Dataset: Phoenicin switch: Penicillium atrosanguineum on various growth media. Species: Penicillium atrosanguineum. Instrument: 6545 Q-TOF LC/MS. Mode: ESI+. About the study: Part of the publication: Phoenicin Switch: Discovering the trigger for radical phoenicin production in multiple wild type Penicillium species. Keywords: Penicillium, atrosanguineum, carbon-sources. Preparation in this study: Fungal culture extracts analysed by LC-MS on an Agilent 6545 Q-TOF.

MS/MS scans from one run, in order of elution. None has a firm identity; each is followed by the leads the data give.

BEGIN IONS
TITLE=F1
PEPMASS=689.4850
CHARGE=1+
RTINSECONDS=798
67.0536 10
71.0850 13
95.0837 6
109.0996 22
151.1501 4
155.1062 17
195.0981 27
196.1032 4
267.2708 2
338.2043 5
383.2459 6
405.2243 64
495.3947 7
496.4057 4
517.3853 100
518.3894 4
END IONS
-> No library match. No formula scored well. By mass alone: 71.0850 C5H11+, 67.0536 C5H7+.

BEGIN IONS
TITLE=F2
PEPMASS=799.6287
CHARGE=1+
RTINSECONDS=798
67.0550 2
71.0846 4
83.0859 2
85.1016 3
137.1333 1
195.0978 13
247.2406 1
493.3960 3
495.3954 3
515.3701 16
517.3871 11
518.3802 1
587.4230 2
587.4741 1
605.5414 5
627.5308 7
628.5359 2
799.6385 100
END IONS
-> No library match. No formula scored well. By mass alone: 137.1333 C10H17+, 85.1016 C6H13+, 83.0859 C6H11+, 71.0846 C5H11+, 67.0550 C5H7+.

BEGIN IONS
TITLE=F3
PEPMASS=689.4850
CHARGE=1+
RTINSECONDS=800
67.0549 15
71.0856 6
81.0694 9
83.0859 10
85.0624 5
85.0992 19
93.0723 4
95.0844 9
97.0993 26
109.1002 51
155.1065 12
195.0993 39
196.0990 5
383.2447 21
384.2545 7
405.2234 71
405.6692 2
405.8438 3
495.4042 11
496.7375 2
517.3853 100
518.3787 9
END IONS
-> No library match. No formula scored well. By mass alone: 83.0859 C6H11+, 81.0694 C6H9+, 71.0856 C5H11+, 67.0549 C5H7+.

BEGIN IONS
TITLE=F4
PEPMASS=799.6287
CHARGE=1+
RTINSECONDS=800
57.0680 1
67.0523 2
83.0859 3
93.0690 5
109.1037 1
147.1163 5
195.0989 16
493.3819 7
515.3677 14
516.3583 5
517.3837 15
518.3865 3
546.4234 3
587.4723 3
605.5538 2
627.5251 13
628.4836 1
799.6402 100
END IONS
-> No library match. No formula scored well. By mass alone: 147.1163 C11H15+, 83.0859 C6H11+.

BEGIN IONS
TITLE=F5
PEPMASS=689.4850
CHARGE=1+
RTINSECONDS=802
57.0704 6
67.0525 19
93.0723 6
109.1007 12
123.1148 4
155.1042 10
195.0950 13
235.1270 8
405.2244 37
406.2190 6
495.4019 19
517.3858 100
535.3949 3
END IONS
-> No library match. No formula scored well. By mass alone: 109.1007 C8H13+, 57.0704 C4H9+.

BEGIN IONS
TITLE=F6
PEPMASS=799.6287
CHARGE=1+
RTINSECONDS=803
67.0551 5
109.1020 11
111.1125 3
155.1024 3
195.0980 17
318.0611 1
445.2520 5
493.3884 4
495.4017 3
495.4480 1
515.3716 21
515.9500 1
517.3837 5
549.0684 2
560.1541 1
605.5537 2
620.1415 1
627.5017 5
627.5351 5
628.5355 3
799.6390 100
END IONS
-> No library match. No formula scored well. By mass alone: 109.1020 C8H13+, 67.0551 C5H7+.

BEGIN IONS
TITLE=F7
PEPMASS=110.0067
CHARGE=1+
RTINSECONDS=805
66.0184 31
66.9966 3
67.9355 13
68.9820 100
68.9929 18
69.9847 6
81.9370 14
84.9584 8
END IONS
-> Likely inorganic or metal-containing ion. This scan alone may not settle the call.

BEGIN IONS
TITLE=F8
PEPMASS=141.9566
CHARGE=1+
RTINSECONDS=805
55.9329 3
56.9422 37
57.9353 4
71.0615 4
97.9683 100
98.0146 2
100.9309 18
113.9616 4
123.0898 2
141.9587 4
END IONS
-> Likely inorganic or metal-containing ion.
